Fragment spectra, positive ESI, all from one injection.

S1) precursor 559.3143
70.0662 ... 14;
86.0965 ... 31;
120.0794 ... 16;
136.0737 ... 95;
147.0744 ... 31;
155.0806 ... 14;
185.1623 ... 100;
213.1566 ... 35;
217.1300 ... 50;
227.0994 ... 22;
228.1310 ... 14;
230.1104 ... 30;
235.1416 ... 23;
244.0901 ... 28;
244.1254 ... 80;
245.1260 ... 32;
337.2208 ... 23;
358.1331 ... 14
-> Small ions: 86.0965 C5H12N+. Formula: undetermined. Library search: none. Retention time: 4.4 min.

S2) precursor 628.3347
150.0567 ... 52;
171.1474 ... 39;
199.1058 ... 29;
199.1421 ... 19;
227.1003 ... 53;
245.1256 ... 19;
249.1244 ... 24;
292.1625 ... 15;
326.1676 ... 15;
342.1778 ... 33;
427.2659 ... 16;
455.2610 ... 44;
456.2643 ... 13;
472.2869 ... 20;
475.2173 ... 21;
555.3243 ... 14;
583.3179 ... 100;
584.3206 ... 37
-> Formula: undetermined. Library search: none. Retention time: 4.7 min.

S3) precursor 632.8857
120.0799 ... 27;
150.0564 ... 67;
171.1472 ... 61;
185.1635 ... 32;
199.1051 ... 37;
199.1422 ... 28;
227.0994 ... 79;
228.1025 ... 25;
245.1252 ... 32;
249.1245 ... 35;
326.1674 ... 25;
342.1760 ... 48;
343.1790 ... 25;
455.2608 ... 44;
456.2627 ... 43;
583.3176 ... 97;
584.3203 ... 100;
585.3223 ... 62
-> Formula: undetermined. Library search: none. Retention time: 4.7 min.

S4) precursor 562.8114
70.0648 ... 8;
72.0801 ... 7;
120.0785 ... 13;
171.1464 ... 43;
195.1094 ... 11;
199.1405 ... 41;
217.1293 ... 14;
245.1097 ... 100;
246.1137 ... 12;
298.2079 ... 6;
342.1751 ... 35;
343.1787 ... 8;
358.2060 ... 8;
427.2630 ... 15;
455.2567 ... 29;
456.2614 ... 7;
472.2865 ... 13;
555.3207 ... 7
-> Small ions: 72.0801 C4H10N+, 70.0648 C4H8N+. Formula: undetermined. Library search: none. Retention time: 4.6 min.

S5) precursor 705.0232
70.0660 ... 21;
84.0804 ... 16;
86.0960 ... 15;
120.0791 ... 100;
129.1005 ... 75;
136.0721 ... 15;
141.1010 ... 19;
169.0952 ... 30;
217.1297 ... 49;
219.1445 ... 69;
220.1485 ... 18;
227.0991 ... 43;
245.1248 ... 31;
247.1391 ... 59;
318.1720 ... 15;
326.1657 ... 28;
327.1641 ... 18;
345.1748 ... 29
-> Small ions: 86.0960 C5H12N+, 84.0804 C5H10N+, 70.0660 C4H8N+. Formula: undetermined. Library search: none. Retention time: 4.5 min.

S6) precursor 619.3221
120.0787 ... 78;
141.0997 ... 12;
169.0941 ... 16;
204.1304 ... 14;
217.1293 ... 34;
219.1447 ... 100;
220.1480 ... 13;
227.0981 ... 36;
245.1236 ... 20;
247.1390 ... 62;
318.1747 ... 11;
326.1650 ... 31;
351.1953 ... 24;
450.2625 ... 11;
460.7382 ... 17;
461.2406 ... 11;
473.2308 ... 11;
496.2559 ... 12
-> Ion formula probably C33H43N6O6+. Retention time: 4.5 min.
Peak formulas, by exact mass: m/z 217.1293 C8H17N4O3+ | m/z 219.1447 C8H19N4O3+ | m/z 227.0981 C5H15N4O6+ | m/z 245.1236 C9H17N4O4+ | m/z 247.1390 C9H19N4O4+ | m/z 326.1650 C22H20N3+ | m/z 351.1953 C23H27O3+ | m/z 496.2559 C26H34N5O5+

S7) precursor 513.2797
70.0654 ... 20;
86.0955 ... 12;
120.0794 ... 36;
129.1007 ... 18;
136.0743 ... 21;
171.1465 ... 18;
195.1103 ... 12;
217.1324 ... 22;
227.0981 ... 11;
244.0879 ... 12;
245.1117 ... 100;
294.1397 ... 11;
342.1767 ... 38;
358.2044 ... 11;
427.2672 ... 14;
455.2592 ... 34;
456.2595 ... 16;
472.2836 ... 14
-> Small ions: 86.0955 C5H12N+, 70.0654 C4H8N+. Formula: undetermined. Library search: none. Retention time: 4.4 min.

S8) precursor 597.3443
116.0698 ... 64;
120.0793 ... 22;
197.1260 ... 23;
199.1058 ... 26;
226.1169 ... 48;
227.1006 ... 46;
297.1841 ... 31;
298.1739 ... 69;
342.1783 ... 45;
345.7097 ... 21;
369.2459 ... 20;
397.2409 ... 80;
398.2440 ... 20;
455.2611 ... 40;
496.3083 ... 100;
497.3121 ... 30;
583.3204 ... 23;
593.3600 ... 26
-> Small ions: 116.0698 C5H10NO2+. Formula: undetermined. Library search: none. Retention time: 4.8 min.

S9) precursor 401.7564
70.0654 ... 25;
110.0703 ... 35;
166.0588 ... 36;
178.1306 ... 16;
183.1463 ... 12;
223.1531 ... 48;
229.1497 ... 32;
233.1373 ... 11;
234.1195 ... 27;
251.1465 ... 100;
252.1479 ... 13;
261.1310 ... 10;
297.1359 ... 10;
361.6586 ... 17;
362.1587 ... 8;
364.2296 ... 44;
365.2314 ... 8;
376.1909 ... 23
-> Small ions: 70.0654 C4H8N+. Formula: undetermined. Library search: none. Retention time: 4.6 min.

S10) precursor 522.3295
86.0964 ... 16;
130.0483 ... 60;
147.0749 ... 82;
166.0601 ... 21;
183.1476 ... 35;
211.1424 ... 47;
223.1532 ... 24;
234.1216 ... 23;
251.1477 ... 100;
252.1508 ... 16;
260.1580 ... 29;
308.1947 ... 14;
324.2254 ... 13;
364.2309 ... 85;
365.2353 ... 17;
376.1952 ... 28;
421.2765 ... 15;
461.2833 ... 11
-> Small ions: 86.0964 C5H12N+. Formula: undetermined. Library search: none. Retention time: 4.8 min.

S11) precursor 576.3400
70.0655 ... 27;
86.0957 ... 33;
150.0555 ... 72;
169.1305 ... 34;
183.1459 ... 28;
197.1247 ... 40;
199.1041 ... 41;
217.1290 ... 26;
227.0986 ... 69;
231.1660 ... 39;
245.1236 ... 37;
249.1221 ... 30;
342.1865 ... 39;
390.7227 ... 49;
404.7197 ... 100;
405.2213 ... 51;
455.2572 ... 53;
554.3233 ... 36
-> Ion C29H46N5O7+, likely [M+H]+ of C29H45N5O7; structure open. This scan alone may not settle the call. Retention time: 4.6 min.
Peak formulas, by exact mass: m/z 70.0655 C4H8N+ | m/z 86.0957 C5H12N+ | m/z 150.0555 C8H8NO2+ | m/z 197.1247 C5H17N4O4+ | m/z 199.1041 C4H15N4O5+ | m/z 217.1290 C8H17N4O3+ | m/z 227.0986 C5H15N4O6+ | m/z 245.1236 C9H17N4O4+ | m/z 405.2213 C16H31N5O7+•

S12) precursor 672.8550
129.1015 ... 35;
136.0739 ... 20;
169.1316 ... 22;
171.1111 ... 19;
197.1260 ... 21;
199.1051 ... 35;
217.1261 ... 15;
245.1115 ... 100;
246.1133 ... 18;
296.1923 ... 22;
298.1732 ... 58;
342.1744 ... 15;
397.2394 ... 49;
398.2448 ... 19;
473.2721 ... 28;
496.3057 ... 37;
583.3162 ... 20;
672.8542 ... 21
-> Formula: undetermined. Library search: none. Retention time: 4.7 min.

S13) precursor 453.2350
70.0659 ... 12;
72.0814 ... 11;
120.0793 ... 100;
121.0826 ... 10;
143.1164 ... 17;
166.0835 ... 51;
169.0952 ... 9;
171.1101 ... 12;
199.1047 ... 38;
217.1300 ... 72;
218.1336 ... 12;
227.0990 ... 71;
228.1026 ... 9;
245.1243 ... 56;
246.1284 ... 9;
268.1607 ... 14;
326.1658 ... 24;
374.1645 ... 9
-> Small ions: 72.0814 C4H10N+, 70.0659 C4H8N+. Formula: undetermined. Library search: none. Retention time: 4.6 min.

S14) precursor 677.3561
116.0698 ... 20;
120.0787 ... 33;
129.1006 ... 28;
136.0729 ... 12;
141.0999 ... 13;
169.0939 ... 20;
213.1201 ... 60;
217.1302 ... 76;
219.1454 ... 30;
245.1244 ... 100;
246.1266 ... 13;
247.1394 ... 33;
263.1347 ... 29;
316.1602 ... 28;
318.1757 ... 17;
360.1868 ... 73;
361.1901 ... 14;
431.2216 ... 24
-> Small ions: 116.0698 C5H10NO2+. Formula: undetermined. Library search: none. Retention time: 4.4 min.

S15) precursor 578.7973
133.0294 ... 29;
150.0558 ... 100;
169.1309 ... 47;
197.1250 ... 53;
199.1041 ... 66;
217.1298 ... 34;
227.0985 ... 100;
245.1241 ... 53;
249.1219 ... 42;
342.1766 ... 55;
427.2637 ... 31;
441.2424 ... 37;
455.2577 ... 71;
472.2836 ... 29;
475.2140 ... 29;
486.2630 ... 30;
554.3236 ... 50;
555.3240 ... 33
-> Formula: undetermined. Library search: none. Retention time: 4.6 min.

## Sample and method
Source given for the study: food metagenome
Instrument: maXis
Preparation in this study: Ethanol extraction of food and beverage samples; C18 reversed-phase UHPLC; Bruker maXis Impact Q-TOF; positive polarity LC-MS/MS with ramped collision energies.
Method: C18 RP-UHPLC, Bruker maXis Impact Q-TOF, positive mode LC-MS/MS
Material: food and beverage
Extract: ethanol
Data set: Global Foodomics dataset 3500
Tags: food
